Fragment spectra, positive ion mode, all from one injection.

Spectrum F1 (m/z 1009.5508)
Intense at m/z 478.2623, 460.2484 [C29H34NO4+].
Moderate at m/z 514.2856, 497.2722, 496.2702, 479.2659, 462.2589, 461.2549, 335.2380.
Faint at m/z 480.2716, 353.2439 [C19H33N2O4+], 336.2424, 208.0642 [C7H14NO4S+], 126.0238 [C2H8NO3S+].
Result: Ion formula probably C52H85N2O13S2+. Another ion of the same compound would help confirm this. Estimated probability 0.72. It comes off at 3.8 min.

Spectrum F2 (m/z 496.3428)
Intense at m/z 184.0763 [C12H10NO+].
Moderate at m/z 496.3402 [C24H51NO7P+ (precursor)], 295.3115, 294.3117, 104.1093.
Faint at m/z 356.3154 [C21H42NO3+], 355.3144, 312.3176, 294.2673, 185.0783, 155.0089, 149.1389, 147.1143, 125.0053.
Result: Ion formula probably C24H51NO7P+. Estimated probability 0.66. It comes off at 6.5 min.

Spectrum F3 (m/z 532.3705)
Intense at m/z 473.2990 [C23H47NaO6P+ (loss of C3H9N)], 195.0044.
Moderate at m/z 474.3016, 441.2395, 339.2805, 184.0828, 176.9941, 146.9807, 104.1068 [C5H14NO+].
Faint at m/z 496.3209, 342.3064, 269.0336, 125.0975 [C8H13O+], 105.1144.
Result: Tentatively the lipid LPC O-18:0 (C26H56NO6P, [M+Na]+). Estimated probability 0.52. It comes off at 6.6 min.

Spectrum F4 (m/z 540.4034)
Intense at m/z 258.1106 [C8H21NO6P+], 184.0741 [C5H15NO4P+], 104.1094.
Moderate at m/z 509.3766, 508.3759 [C26H55NO6P+ (loss of CH4O)], 240.0966, 181.0297, 125.0004 [C2H6O4P+].
Faint at m/z 508.3022, 341.3050 [C21H41O3+], 259.1079 [C12H20O4P+], 258.0650, 148.0022, 102.0567 [C4H8NO2+].
Result: Ion formula probably C27H59NO7P+. This scan alone may not settle the call. Estimated probability 0.89. It comes off at 6.5 min.

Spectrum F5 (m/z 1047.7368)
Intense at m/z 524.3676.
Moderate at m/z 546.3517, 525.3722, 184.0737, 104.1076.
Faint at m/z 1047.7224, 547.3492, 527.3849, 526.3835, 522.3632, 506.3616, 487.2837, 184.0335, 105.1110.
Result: Composition C52H109N2O14P2+; not identified further. Some main peaks are unassigned, so the spectrum may be mixed. It comes off at 6.4 min.

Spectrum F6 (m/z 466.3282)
Intense at m/z 294.3141 [C20H40N+].
Moderate at m/z 312.3327, 295.3195.
Faint at m/z 466.3305 [C23H49NO6P+ (precursor)], 448.3134, 392.2914 [C20H43NO4P+ (loss of C3H6O2)], 313.3246, 296.3233, 296.2939, 194.9375, 184.0732, 155.0107 [C3H8O5P+], 135.0984, 105.0673.
Result: Tentatively the lipid LPE O-18:1 (C23H48NO6P, [M+H]+). This scan alone may not settle the call. Estimated probability 0.55. It comes off at 6.4 min.

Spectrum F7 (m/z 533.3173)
Intense at m/z 462.2624, 337.2548, 126.0246.
Moderate at m/z 463.2740 [C23H43O7S+ (loss of C4H6O)], 338.2609, 319.2378, 241.1652 [C14H25OS+], 227.1782 [C17H23+], 227.1448 [C16H19O+], 223.1463, 213.1693 [C13H25S+], 208.0631, 183.1181 [C14H15+], 159.1205 [C9H19S+].
Result: [M+H]+ of C27H48O8S; probably CC(CCCC(C)(O)COS(=O)(=O)O)C1CCC2C3C(O)CC4CC(O)CCC4(C)C3CC(O)C12C or a near isomer. This scan alone may not settle the call. Estimated probability 0.88. It comes off at 4.5 min.

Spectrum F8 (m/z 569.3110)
Intense at m/z 518.3254, 471.3401, 393.3161.
Moderate at m/z 519.3361 [C28H48NaO7+ (loss of H2OS)], 489.3591 [C28H50NaO5+ (loss of SO3)], 472.3453, 454.3269, 453.3278, 365.3130, 264.1294, 255.2208, 253.1994, 159.1175 [C12H15+], 145.1045 [C8H17S+].
Result: Ion formula probably C28H50NaO8S+. This scan alone may not settle the call. Estimated probability 0.86. It comes off at 5.2 min.

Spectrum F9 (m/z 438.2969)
Intense at m/z 266.2835 [C18H36N+].
Moderate at m/z 284.2924, 267.2902.
Faint at m/z 438.3020 [C21H45NO6P+ (precursor)], 420.2748, 365.2641, 364.2571, 286.3042, 285.2983, 184.0697, 155.0118, 142.0282, 136.0180, 98.9841.
Result: Probably LPE O-16:1, C21H44NO6P, as [M+H]+. This scan alone may not settle the call. Estimated probability 0.87. It comes off at 6.0 min.

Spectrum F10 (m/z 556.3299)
Intense at m/z 504.3115, 502.2952.
Moderate at m/z 520.3090 [C29H46NO5S+ (loss of 2 H2O)], 505.3145, 395.2939 [C27H39O2+], 379.2966, 377.2855, 253.1959 [C19H25+], 250.1108, 241.1946 [C18H25+], 227.1791 [C17H23+], 159.1178 [C12H15+], 145.1031 [C11H13+], 126.0227 [C2H8NO3S+].
Result: Tentatively CC(CCC(O)C(C)C(=O)NCCS(=O)(=O)O)C1CCC2C3C(O)CC4CC(O)CCC4(C)C3CC(O)C12C or a related isomer (C29H51NO8S, [M+H-H2O]+). Estimated probability 0.66. It comes off at 4.9 min.

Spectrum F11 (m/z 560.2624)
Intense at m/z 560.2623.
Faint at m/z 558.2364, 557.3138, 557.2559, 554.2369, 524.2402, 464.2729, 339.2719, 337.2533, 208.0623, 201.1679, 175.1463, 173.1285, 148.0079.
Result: Not annotated. It comes off at 4.4 min.

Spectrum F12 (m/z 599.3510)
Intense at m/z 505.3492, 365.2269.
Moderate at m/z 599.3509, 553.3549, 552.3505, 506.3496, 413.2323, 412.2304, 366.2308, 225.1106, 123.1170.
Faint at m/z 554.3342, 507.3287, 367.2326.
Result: Ion formula probably C33H52NaO8+. This scan alone may not settle the call. It comes off at 6.3 min.

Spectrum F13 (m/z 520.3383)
Intense at m/z 184.0739 [C5H15NO4P+].
Moderate at m/z 313.2725 [C19H37O3+], 146.9814, 104.1086 [C5H14NO+].
Faint at m/z 520.3354, 518.3176, 502.3373, 460.2609, 459.2379, 337.2761 [C21H37O3+], 314.2734, 257.2496, 185.0799, 125.0005 [C2H6O4P+].
Result: Tentatively the lipid LPC 18:2 (C26H50NO7P, [M+H]+). Estimated probability 0.54. It comes off at 5.8 min.

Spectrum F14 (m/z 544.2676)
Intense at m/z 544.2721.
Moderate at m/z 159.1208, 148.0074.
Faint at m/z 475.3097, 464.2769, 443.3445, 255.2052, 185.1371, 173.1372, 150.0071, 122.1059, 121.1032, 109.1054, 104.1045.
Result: Small ions: 121.1032 C9H13+. It comes off at 4.8 min.

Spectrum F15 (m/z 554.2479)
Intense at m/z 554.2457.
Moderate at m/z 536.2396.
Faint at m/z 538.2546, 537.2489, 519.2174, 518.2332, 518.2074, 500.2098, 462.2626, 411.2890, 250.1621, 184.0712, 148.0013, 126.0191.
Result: Losses from the precursor: H2O to 536.2396, H2O + NH3 to 519.2174, 2 H2O to 518.2332. It comes off at 4.2 min.

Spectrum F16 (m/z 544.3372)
Intense at m/z 485.2643 [C23H43NaO7P+ (loss of C3H9N)].
Moderate at m/z 486.2655, 339.2870 [C19H40NaO3+], 146.9825 [C2H5NaO4P+], 104.1089 [C5H14NO+].
Faint at m/z 544.3431 [C26H52NNaO7P+ (precursor)], 489.2890, 489.2516, 487.2696, 441.2372, 340.2842, 184.0751, 147.9926, 142.9381.
Result: Ion C26H52NNaO7P+, likely [M+Na]+ of C26H52NO7P; structure open. Estimated probability 0.91. It comes off at 6.1 min.

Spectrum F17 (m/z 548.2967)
Intense at m/z 184.0747.
Moderate at m/z 487.2820 [C23H45NaO7P+ (loss of CH3NO2)], 461.2633 [C21H43NaO7P+ (loss of C3H5NO2)], 341.3047 [C21H41O3+], 207.9981 [C3H8NNaO6P+], 104.1091 [C5H14NO+].
Faint at m/z 548.2914, 488.2787, 462.2555, 443.2514, 342.3047 [C20H40NO3+], 195.0034 [C3H9NaO6P+], 176.9941, 146.9834.
Result: Ion formula probably C24H48NNaO9P+. Estimated probability 0.58. It comes off at 6.5 min.

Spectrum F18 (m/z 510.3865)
Intense at m/z 184.0736 [C5H15NO4P+], 104.1082 [C5H14NO+].
Moderate at m/z 510.3921 [C26H57NO6P+ (precursor)], 125.0006 [C2H6O4P+].
Faint at m/z 468.2546, 327.1814, 240.1068, 185.0749, 181.0325, 167.9697, 166.0671, 133.0879, 105.1117, 98.9877.
Result: Probably LPC O-18:0, C26H56NO6P, as [M+H]+. Estimated probability 0.76. It comes off at 6.5 min.

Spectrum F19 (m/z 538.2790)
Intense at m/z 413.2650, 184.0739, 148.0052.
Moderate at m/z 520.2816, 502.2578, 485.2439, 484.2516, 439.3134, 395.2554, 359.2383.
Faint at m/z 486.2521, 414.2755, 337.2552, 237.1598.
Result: Losses from the precursor: 2 H2O to 502.2578, 3 H2O to 484.2516. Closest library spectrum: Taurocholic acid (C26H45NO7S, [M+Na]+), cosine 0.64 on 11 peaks; too weak to name it. It comes off at 5.1 min.

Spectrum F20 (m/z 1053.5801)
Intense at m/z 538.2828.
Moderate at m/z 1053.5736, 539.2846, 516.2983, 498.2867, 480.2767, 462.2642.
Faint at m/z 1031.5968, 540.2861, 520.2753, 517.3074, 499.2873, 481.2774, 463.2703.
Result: Composition C52H90N2NaO14S2+; not identified further. Some main peaks are unassigned, so the spectrum may be mixed. It comes off at 4.3 min.

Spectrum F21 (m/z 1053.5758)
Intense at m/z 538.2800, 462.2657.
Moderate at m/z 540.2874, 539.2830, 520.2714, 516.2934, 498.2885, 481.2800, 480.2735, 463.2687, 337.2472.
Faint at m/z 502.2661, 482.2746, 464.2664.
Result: Composition C52H90N2NaO14S2+; not identified further. Estimated probability 1.00. It comes off at 4.2 min.

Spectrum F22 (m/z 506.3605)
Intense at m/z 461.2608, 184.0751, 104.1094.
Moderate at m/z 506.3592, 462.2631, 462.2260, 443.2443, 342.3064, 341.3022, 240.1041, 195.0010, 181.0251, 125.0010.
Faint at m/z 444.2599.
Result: Ion C26H53NO6P+, likely [M+H]+ of C26H52NO6P; structure open. It comes off at 6.3 min.

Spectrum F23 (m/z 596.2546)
Intense at m/z 462.2655, 337.2521 [C24H33O+], 227.1450 [C16H19O+].
Moderate at m/z 463.2691, 338.2558, 319.2404 [C24H31+], 229.1574, 227.1786 [C17H23+], 213.1650 [C16H21+], 211.1490 [C16H19+], 209.1333 [C16H17+], 208.0665 [C7H14NO4S+], 199.1483 [C15H19+], 126.0230 [C2H8NO3S+].
Result: Tentatively 3-Sulfocholyltaurine, CC(CCC(=O)NCCS(=O)(=O)O)C1CCC2C3C(O)CC4CC(OS(=O)(=O)O)CCC4(C)C3CC(O)C12C or a related isomer (C26H45NO10S2, [M+H]+). Estimated probability 0.52. It comes off at 3.7 min.
Chance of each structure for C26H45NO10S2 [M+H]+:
- 3-Sulfocholyltaurine, CC(CCC(=O)NCCS(=O)(=O)O)C1CCC2C3C(O)CC4CC(OS(=O)(=O)O)CCC4(C)C3CC(O)C12C, p=40%
- CC(CCC(=O)NCCS(=O)(=O)O)C1CCC2C3C(OS(=O)(=O)O)CC4CC(O)CCC4(C)C3CC(O)C12C, p=13%
- CC(CCC(=O)NCCS(=O)(=O)O)C1CCC2C3C(OS(=O)(=O)O)C(O)C4CC(O)CCC4(C)C3CCC12C, p=6%
- none of these, p=41%

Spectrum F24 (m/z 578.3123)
Intense at m/z 526.2976, 148.0054.
Moderate at m/z 562.3154, 544.3098, 542.2848, 527.3000, 524.2792, 504.3159.
Faint at m/z 560.3036 [C29H47NNaO6S+ (loss of H2O)], 545.3015, 525.2852, 505.3220, 453.2914, 401.2793.
Result: Ion C29H49NNaO7S+, likely [M+Na]+ of C29H49NO7S; structure open. This scan alone may not settle the call. Estimated probability 0.84. It comes off at 4.9 min.

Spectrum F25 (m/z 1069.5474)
Intense at m/z 538.2818, 462.2681.
Moderate at m/z 962.4943 [C49H81KNO11S2+], 961.4745, 560.2709, 555.2454, 554.2460, 539.2927, 500.2158, 498.2969, 498.2748, 481.2777, 480.2759, 463.2751.
Result: Ion formula probably C52H90KN2O14S2+. Another ion of the same compound would help confirm this. Estimated probability 0.82. It comes off at 4.3 min.

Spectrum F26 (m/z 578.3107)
Intense at m/z 578.3118 [C29H49NNaO7S+ (precursor)], 542.2852, 524.2779, 453.2958 [C27H42NaO4+], 148.0054.
Moderate at m/z 576.2882, 561.2957, 560.3004 [C29H47NNaO6S+ (loss of H2O)], 544.2975, 543.2911, 538.2564, 525.2797, 454.3031, 435.2855.
Result: Ion formula probably C29H49NNaO7S+. This scan alone may not settle the call. Estimated probability 0.81. It comes off at 4.8 min.

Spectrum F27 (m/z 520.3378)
Intense at m/z 184.0748.
Moderate at m/z 313.2708, 146.9844 [C4H4O4P+], 104.1079 [C5H14NO+].
Faint at m/z 520.3400 [C26H51NO7P+ (precursor)], 502.3168, 459.2496, 338.2714, 337.2769, 258.1152, 185.0764, 148.0061, 124.9999 [C2H6O4P+], 105.1120.
Result: Tentatively the lipid LPC 18:2 (C26H50NO7P, [M+H]+). Estimated probability 0.54. It comes off at 5.8 min.

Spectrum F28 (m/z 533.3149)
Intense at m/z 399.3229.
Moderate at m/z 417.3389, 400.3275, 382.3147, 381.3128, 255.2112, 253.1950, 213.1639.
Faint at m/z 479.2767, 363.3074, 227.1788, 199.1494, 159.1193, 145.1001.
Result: Composition C27H49O8S+; not identified further. Some main peaks are unassigned, so the spectrum may be mixed. It comes off at 4.8 min.

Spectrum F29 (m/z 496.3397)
Intense at m/z 184.0747.
Moderate at m/z 324.2889 [C20H38NO2+], 264.2624, 227.1552, 213.1640 [C16H21+], 147.1201, 145.1032 [C11H13+], 124.9934, 104.1093.
Faint at m/z 441.3010 [C21H46O7P+ (loss of C3H5N)], 337.2531 [C17H38O4P+], 325.2982, 199.1503 [C15H19+], 126.0190 [C5H4NO3+].
Result: Ion formula probably C24H51NO7P+. Estimated probability 0.82. It comes off at 5.3 min.

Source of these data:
Source given for the study: animalia
MS platform: maXis
Preparation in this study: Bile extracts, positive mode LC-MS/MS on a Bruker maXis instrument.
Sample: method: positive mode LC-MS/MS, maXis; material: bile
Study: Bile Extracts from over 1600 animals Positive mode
Tags: Bile Acids, Animals, Bile Salts
